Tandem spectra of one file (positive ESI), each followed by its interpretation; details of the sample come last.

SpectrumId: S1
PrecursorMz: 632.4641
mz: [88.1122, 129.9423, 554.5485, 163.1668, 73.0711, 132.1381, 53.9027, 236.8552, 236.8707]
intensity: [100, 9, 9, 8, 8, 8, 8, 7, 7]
A weak lead: PE 29:0, C34H68NO8P, [M+H-H2O]+.
Peaks: 88.1122: C5H14N+; 132.1381: C7H18NO+

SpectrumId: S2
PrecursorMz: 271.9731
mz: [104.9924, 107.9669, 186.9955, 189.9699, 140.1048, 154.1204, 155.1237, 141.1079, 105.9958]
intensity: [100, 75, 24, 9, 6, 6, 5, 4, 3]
Reads as salt cluster ion (C4H6NO7Na4+).

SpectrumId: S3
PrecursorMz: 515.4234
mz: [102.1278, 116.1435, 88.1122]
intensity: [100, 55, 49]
Small ions: 116.1435 C7H18N+, 102.1278 C6H16N+, 88.1122 C5H14N+. Tentative formulas, best first: C29H59N2O3S+, score 0.18. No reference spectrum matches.

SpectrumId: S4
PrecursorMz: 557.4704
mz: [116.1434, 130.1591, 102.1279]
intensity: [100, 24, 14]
Small ions: 130.1591 C8H20N+, 116.1434 C7H18N+, 102.1279 C6H16N+. Tentative formulas, best first: C32H65N2O3S+, score 0.34. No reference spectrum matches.

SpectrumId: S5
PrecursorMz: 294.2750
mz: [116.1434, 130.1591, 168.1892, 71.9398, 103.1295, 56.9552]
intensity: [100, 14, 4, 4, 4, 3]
Small ions: 130.1591 C8H20N+, 116.1434 C7H18N+. Formula: undetermined. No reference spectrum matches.

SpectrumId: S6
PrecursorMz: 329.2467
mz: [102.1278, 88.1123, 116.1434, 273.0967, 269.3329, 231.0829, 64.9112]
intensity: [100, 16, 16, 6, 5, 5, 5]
Small ions: 116.1434 C7H18N+, 102.1278 C6H16N+, 88.1123 C5H14N+. Formula: undetermined. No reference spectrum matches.

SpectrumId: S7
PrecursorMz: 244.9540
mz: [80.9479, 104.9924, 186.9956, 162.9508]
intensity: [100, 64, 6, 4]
Reads as inorganic or metal-containing ion.

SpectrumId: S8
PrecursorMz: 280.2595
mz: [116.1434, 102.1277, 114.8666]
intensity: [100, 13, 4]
Small ions: 116.1434 C7H18N+, 102.1277 C6H16N+. Formula: undetermined. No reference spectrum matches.

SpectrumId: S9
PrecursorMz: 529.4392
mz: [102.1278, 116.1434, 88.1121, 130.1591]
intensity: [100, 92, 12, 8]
Tentative formulas, best first: C30H61N2O3S+, score 0.56. The first would be C30H60N2O3S as [M+H]+. Under C30H61N2O3S+: main product ions: 130.1591 C8H20N+, 116.1434 C7H18N+, 102.1278 C6H16N+, 88.1121 C5H14N+. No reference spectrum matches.

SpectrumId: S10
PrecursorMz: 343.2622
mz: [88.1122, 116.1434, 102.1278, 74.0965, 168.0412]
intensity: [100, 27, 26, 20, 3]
Small ions: 116.1434 C7H18N+, 102.1278 C6H16N+, 88.1122 C5H14N+, 74.0965 C4H12N+. Tentative formulas, best first: C18H36ClN4+, score 0.14. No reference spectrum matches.

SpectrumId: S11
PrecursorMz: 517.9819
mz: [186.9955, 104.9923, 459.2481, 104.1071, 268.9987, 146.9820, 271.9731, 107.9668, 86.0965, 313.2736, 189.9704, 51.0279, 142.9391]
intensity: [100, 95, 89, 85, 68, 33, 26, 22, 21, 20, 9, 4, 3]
Small ions: 104.1071 C5H14NO+, 86.0965 C5H12N+. Possible markers: 104.1071 (choline), 86.0965 (leucine or isoleucine immonium). Formula: undetermined. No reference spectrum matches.

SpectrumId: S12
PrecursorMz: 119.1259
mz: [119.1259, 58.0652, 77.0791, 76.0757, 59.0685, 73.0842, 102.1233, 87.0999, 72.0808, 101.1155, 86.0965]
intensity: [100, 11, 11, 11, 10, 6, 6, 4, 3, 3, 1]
Losses from the precursor: H2O to 101.1155, CH4O to 87.0999, C3H6 to 77.0791, C2H6O to 73.0842. Formula: undetermined. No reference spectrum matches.

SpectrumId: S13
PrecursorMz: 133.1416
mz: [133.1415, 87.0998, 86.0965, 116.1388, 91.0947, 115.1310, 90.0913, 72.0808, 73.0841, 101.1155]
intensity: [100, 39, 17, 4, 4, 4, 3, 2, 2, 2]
Losses from the precursor: C3H6 to 91.0947, C2H6O to 87.0998. Formula: undetermined. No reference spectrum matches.

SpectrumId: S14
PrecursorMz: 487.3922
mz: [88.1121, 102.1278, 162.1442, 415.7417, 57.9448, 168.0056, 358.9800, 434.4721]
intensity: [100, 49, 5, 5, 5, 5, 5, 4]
Small ions: 102.1278 C6H16N+, 88.1121 C5H14N+. Tentative formulas, best first: C27H55N2O3S+, score 0.16. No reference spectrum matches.

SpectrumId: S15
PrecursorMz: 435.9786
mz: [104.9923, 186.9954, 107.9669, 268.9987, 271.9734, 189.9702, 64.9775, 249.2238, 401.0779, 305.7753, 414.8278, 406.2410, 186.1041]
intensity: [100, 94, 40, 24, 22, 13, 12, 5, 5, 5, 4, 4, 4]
Reads as salt cluster ion (C8H12NO11Na6+).
